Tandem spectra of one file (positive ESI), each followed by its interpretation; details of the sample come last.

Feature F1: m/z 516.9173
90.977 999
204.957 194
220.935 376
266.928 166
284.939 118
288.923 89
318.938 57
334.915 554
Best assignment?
Reads as inorganic or metal-containing ion. It comes off at 36 s.

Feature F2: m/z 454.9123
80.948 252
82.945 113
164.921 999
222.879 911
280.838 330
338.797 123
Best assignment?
Reads as inorganic or metal-containing ion. It comes off at 38 s.

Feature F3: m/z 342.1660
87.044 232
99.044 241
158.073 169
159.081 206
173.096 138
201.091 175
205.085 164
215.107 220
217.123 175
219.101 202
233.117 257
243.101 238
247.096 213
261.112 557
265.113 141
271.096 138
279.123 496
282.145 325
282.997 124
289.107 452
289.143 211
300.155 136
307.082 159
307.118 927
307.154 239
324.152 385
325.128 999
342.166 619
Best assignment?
Precursor loses C2H2O to 300.155, C2H4O2 to 282.145. By mass alone: 99.044 C5H7O2+, 87.044 C4H7O2+. Formula: undetermined. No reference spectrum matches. It comes off at 238 s.

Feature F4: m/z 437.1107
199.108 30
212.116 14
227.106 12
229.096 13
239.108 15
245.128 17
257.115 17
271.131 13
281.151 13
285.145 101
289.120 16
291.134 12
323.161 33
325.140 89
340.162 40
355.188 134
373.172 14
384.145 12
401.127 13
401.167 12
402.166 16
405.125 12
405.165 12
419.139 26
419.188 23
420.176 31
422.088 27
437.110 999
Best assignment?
Formula: undetermined. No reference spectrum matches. It comes off at 257 s.

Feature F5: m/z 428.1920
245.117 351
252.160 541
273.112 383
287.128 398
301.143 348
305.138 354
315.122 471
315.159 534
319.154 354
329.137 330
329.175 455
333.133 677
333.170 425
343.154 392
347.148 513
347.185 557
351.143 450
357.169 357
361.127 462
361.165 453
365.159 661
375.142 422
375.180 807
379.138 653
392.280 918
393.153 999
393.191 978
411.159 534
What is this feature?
Ion formula C20H30NO9+; adduct and structure open. It comes off at 391 s.

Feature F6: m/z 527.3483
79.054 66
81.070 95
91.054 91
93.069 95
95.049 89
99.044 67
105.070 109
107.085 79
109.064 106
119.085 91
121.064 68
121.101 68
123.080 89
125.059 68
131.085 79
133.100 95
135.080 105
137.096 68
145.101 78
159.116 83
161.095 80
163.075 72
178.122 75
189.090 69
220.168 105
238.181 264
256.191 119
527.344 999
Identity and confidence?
By mass alone: 105.070 C8H9+, 99.044 C5H7O2+, 95.049 C6H7O+, 93.069 C7H9+, 91.054 C7H7+, 81.070 C6H9+, 79.054 C6H7+. Formula: undetermined. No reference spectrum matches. It comes off at 401 s.

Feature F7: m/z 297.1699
83.049 59 C5H7O+
95.086 61 C7H11+
99.044 56 C5H7O2+
107.086 90 C8H11+
121.101 78 C9H13+
127.039 60 C6H7O3+
133.101 69 C10H13+
135.081 58 C9H11O+
137.060 73 C8H9O2+
145.102 65 C11H13+
149.096 65 C10H13O+
153.055 107 C8H9O3+
159.117 64 C12H15+
163.112 63 C11H15O+
163.148 71 C12H19+
173.133 59 C13H17+
177.091 62 C11H13O2+
191.143 113 C13H19O+
201.128 64 C14H17O+ (C2H8O4 lost)
205.087 63
205.122 65 C13H17O2+ (C3H8O3 lost)
219.138 86 C14H19O2+ (C2H6O3 lost)
229.123 62 C15H17O2+ (CH8O3 lost)
237.148 102 C14H21O3+ (C2H4O2 lost)
241.122 87
247.133 81 C15H19O3+ (CH6O2 lost)
265.144 999 C15H21O4+ (CH4O lost)
279.196 121
Identity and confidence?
Likely formula C16H24O5 ([M+H]+, ion C16H25O5+). It comes off at 506 s.
Candidates for C16H24O5 [M+H]+, with the chance of each: COC1CC(=O)C(C)CCC2C(C)C(=O)OC2C2OC12C (0.06); 7-O-Methylpseudomajucin, COC12CC34CC(=O)OC3(CC(O)C4C)C(C)(CO1)C2C (0.04); something else (0.90)

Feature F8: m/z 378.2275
81.070 81 C6H9+
93.070 160 C7H9+
95.049 608 C6H7O+
95.086 238 C7H11+
107.086 135 C8H11+
109.101 110 C8H13+
121.101 355 C9H13+
133.102 89 C10H13+
137.096 193 C9H13O+
139.112 279 C9H15O+
159.117 80 C12H15+
165.091 999 C10H13O2+
179.107 250 C11H15O2+
205.123 134 C13H17O2+
217.159 150 C15H21O+
235.170 310 C15H23O2+
243.175 94 C17H23O+
245.154 108 C16H21O2+
261.185 260 C17H25O2+
263.165 143 C16H23O3+
279.197 105
289.180 186 C18H25O3+ (C3H7NO2 lost)
307.191 106 C18H27O4+ (C3H5NO lost)
317.151 155
325.152 102
329.176 87 C20H25O4+ (CH7NO lost)
343.164 522
361.166 215
What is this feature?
Likely formula C21H28O5 ([M+NH4]+, ion C21H32NO5+). It comes off at 518 s.

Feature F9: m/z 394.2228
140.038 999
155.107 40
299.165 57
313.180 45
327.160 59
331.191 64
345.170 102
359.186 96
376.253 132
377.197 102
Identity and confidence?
Likely formula C21H28O6 ([M+NH4]+, ion C21H32NO6+). Much of the strong signal is not assigned to this ion. It comes off at 520 s.

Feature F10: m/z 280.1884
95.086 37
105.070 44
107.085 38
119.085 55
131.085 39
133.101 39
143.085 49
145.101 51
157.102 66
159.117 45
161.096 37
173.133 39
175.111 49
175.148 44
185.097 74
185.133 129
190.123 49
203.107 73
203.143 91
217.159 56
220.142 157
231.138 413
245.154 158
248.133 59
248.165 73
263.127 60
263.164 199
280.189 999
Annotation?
Ion formula C14H27NNaO3+; adduct and structure open. Another ion of the same compound would help confirm this. It comes off at 538 s.

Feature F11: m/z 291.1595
95.086 76 C7H11+
107.086 87 C8H11+
119.086 89 C9H11+
133.101 112 C10H13+
137.096 145 C9H13O+
149.096 98 C10H13O+
157.102 80 C12H13+
161.096 70 C11H13O+
171.117 105 C13H15+
175.076 102 C11H11O2+
175.112 151 C12H15O+
199.112 72 C14H15O+ (C3H8O3 lost)
203.143 101 C14H19O+ (C3H4O3 lost)
213.128 76 C15H17O+ (C2H6O3 lost)
213.164 97 C16H21+ (CH2O4 lost)
217.122 78 C14H17O2+ (C3H6O2 lost)
229.159 144 C16H21O+ (CH2O3 lost)
231.102 374 C14H15O3+ (C3H8O lost)
231.138 351 C15H19O2+ (C2H4O2 lost)
231.175 301
245.118 108 C15H17O3+ (C2H6O lost)
245.154 75 C16H21O2+ (CH2O2 lost)
255.175 136
259.133 183 C16H19O3+ (CH4O lost)
273.112 107
273.150 75
273.185 999
291.159 191 C17H23O4+ (precursor)
Best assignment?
Ion formula C17H23O4+; adduct and structure open. It comes off at 541 s.

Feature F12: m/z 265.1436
81.070 129 C6H9+
93.070 138 C7H9+
95.086 168 C7H11+
107.086 142 C8H11+
109.065 126 C7H9O+
109.101 125 C8H13+
119.086 108 C9H11+
121.101 117 C9H13+
123.080 100 C8H11O+
131.086 107 C10H11+
135.081 154 C9H11O+
145.101 156 C11H13+
159.117 106 C12H15+
163.112 128 C11H15O+
173.133 108 C13H17+ (C2H4O4 lost)
181.123 260 C11H17O2+ (C4H4O2 lost)
187.148 137 C14H19+ (CH2O4 lost)
191.107 781 C12H15O2+ (C3H6O2 lost)
191.143 121 C13H19O+ (C2H2O3 lost)
205.122 164 C13H17O2+ (C2H4O2 lost)
205.159 312
209.153 159 C13H21O2+ (C2O2 lost)
215.143 104
219.175 100
233.119 197
233.154 999
247.170 189
265.143 142 C15H21O4+ (precursor)
What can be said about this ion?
Ion formula C15H21O4+; adduct and structure open. It comes off at 593 s.

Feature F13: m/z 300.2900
81.070 208 C6H9+
83.086 199 C6H11+
93.070 79 C7H9+
95.086 250 C7H11+
97.065 83 C6H9O+
97.101 203 C7H13+
100.076 60 C5H10NO+
107.086 110 C8H11+
109.101 197 C8H13+
111.081 69 C7H11O+
111.117 78 C8H15+
114.091 69 C6H12NO+
121.101 178 C9H13+
123.117 106 C9H15+
125.096 53 C8H13O+
135.117 191 C10H15+
149.133 147 C11H17+
152.144 55 C10H18N+
163.148 84 C12H19+
166.159 77
205.195 110 C15H25+ (C3H13NO2 lost)
222.222 135 C15H28N+ (C3H10O2 lost)
223.206 83 C15H27O+ (C3H11NO lost)
247.242 119 C18H31+ (2 H2O + NH3 lost)
250.217 86
265.253 135 C18H33O+ (H2O + NH3 lost)
268.227 999
282.280 426 C18H36NO+ (H2O lost)
Identity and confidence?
Ion formula C18H38NO2+; adduct and structure open. It comes off at 606 s.

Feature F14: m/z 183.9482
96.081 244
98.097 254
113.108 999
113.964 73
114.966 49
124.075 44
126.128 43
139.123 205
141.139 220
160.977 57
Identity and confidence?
Formula: undetermined. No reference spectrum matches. It comes off at 617 s.

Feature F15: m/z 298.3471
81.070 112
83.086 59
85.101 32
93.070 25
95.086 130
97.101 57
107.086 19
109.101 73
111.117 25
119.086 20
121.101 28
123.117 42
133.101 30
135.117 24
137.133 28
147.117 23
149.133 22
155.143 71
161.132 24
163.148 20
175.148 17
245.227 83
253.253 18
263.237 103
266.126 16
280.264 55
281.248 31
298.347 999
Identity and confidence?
Best ion formula, uncertain: C20H44N+. It comes off at 624 s.

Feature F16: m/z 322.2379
81.070 83 C6H9+
83.086 125 C6H11+
89.060 181
93.070 66 C7H9+
95.086 127 C7H11+
107.086 62 C8H11+
109.101 89 C8H13+
119.086 99 C9H11+
121.101 83 C9H13+
123.117 80 C9H15+
133.101 65 C10H13+
147.117 60 C11H15+
149.097 58 C10H13O+
151.096 102
154.086 637 C8H12NO2+
159.117 59 C12H15+
173.132 65 C13H17+
181.122 315 C11H17O2+
236.165 346 C14H22NO2+ (C5H10O lost)
237.171 117
262.189 60
266.175 159 C15H24NO3+ (C4H8 lost)
269.226 149
287.238 370
290.183 285
290.217 90
305.246 308
322.239 999 C19H32NO3+ (precursor)
Identity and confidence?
Best ion formula, uncertain: C19H32NO3+. It comes off at 640 s.

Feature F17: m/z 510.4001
79.920 41
89.060 215 C4H9O2+
91.890 57
104.107 47
105.070 56 C8H9+
133.086 129 C6H13O3+
141.092 42
255.232 999 C16H31O2+
283.176 219 C12H27O7+
Which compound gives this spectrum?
[M+NH4]+ of C26H52O8; a weak lead is CCCCCCCCCCCCCC(=O)OCCOCCOCCOCCOCCOCCO or something close to it. It comes off at 656 s.
Candidates for C26H52O8 [M+NH4]+, with the chance of each: CCCCCCCCCCCCCC(=O)OCCOCCOCCOCCOCCOCCO (0.63); something else (0.37)

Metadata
Source given for the study: Ocean Environmental Samples
MS platform: Q Exactive
Run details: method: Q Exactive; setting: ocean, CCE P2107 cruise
Data set: 220420 CCEP2107JA EnvMetabOrbi
Repository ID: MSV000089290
